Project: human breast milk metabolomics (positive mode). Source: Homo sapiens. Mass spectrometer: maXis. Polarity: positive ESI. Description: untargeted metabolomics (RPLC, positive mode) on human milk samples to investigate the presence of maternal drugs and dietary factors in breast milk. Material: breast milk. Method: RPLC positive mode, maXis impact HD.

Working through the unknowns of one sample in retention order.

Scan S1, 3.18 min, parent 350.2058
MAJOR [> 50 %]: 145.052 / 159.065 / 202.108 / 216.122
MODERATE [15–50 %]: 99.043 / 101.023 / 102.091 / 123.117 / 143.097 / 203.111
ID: Not annotated.

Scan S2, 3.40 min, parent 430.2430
MAJOR [> 50 %]: 216.124 [C10H18NO4+]
MODERATE [15–50 %]: 159.066 [C7H11O4+ from *CCOC(=O)CCC(=O)OC]
MINOR [≤ 15 %]: 99.045 [C5H7O2+] / 102.092 [C5H12NO+] / 115.039 [C5H7O3+ from *C(=O)CCC(=O)OC] / 123.118 [C9H15+] / 160.069 / 217.127 / 242.139 [C12H20NO4+] / 430.242 [C21H36NO8+ precursor]
ID: [M+H]+ of C21H35NO8, probably COC(=O)CCC(=O)OCCN1C(C)(C)CC(OC(=O)CCC(=O)OC)CC1(C)C. Likely class: Carboxylic acids and derivatives. (p = 0.78).
Candidates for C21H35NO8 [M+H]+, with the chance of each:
COC(=O)CCC(=O)OCCN1C(C)(C)CC(OC(=O)CCC(=O)OC)CC1(C)C 78%
other 22%

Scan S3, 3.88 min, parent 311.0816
MAJOR [> 50 %]: 156.077 [C6H10N3O2+ from *Nc1cc(OC)nc(OC)n1]
MODERATE [15–50 %]: 92.050 [C6H6N+ from *c1ccc(N)cc1] / 108.045 [C6H6NO+] / 154.061 [C6H8N3O2+ from *Nc1cc(OC)nc(OC)n1] / 156.012 [C6H6NO2S+ from *S(=O)(=O)c1ccc(N)cc1] / 173.058 / 245.103 [C12H13N4O2+] / 311.081 [C12H15N4O4S+ precursor]
MINOR [≤ 15 %]: 157.081 / 218.023 [C6H8N3O4S+ from *S(=O)(=O)Nc1cc(OC)nc(OC)n1]
ID: [M+H]+ of C12H14N4O4S, probably Sulfadimethoxine, COc1cc(NS(=O)(=O)c2ccc(N)cc2)nc(OC)n1. Likely class: Benzene and substituted derivatives. (p = 0.78).
Candidates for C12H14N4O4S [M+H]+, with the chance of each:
Sulfadimethoxine, COc1cc(NS(=O)(=O)c2ccc(N)cc2)nc(OC)n1 78%
sulphamoprine, COc1cc(OC)nc(NS(=O)(=O)c2ccc(N)cc2)n1 9%
Sulfadoxine, COc1ncnc(NS(=O)(=O)c2ccc(N)cc2)c1OC 5%
other 8%

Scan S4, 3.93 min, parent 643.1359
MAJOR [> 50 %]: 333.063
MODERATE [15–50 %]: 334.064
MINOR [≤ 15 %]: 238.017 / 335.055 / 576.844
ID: Tentative composition C24H28N8NaO8S2+. (p = 0.79)

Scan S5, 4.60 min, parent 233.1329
MAJOR [> 50 %]: 105.070 [C8H9+] / 191.085 [C15H11+] / 202.078 / 203.086 [C16H11+] / 205.102 [C16H13+] / 217.100 [C17H13+] / 218.109 / 233.132 [C18H17+ precursor]
MODERATE [15–50 %]: 179.086 [C14H11+] / 204.094
ID: Tentative composition C18H17+. (p = 0.78)

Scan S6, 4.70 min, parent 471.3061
MAJOR [> 50 %]: 102.091 [C5H12NO+]
MODERATE [15–50 %]: 123.118 [C9H15+] / 184.171 [C11H22NO+] / 471.305 [C24H43N2O7+ precursor]
MINOR [≤ 15 %]: 123.005 / 128.111 / 302.196 [C15H28NO5+] / 355.080 / 424.305 / 425.307
ID: Ion C24H43N2O7+, likely [M+H]+ of C24H42N2O7; structure open. This scan alone may not settle the call. (p = 0.72)

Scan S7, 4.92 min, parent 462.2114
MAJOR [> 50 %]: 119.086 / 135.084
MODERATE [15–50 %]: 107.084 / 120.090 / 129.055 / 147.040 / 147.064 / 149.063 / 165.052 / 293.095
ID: Small ions: 119.086 C9H11+.

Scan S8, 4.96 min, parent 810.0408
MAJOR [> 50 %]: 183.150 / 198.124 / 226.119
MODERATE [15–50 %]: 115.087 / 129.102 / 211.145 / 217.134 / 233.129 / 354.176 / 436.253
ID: Small ions: 115.087 C5H11N2O+.

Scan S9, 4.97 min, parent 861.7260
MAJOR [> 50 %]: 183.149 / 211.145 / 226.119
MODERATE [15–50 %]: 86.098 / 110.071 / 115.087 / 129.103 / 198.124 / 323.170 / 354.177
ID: Small ions: 115.087 C5H11N2O+, 86.098 C5H12N+. Often a marker: 86.098 (leucine or isoleucine immonium); isomers are possible.

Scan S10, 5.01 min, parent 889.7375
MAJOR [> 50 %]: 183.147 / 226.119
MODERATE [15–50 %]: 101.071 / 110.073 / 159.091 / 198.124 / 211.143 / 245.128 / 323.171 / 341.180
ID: Small ions: 101.071 C4H9N2O+.

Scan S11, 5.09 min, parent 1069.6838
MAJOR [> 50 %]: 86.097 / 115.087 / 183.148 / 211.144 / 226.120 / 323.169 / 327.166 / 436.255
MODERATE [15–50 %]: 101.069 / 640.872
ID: Small ions: 115.087 C5H11N2O+, 86.097 C5H12N+. Often a marker: 86.097 (leucine or isoleucine immonium); isomers are possible.

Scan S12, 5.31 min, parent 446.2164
MAJOR [> 50 %]: 119.085 [C9H11+]
MODERATE [15–50 %]: 85.026 / 107.086 [C8H11+] / 133.065 [C9H9O+] / 135.081 [C9H11O+] / 147.064 [C6H11O4+] / 149.055
MINOR [≤ 15 %]: 87.043 [C4H7O2+] / 91.053 [C7H7+] / 202.112
ID: Tentative composition C24H32NO7+. (p = 0.81)

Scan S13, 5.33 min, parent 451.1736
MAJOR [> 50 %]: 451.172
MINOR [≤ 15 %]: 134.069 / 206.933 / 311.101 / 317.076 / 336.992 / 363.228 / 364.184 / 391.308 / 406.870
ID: Tentative composition C24H28NaO7+. Another ion of the same compound would help confirm this.

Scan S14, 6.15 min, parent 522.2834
MAJOR [> 50 %]: 337.273 [C21H37O3+]
MODERATE [15–50 %]: 95.087 [C7H11+] / 173.025 / 338.276
MINOR [≤ 15 %]: 81.070 [C6H9+] / 119.096 / 162.058 / 246.956 / 382.888 / 448.860
ID: A weak lead: LPS 18:2, C24H44NO9P, [M+H]+. This scan alone may not settle the call. (p = 0.54)

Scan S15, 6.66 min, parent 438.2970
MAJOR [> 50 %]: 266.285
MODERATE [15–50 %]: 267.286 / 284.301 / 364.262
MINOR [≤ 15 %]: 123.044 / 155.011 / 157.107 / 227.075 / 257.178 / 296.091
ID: The ion is C21H45NO6P+. This scan alone may not settle the call.
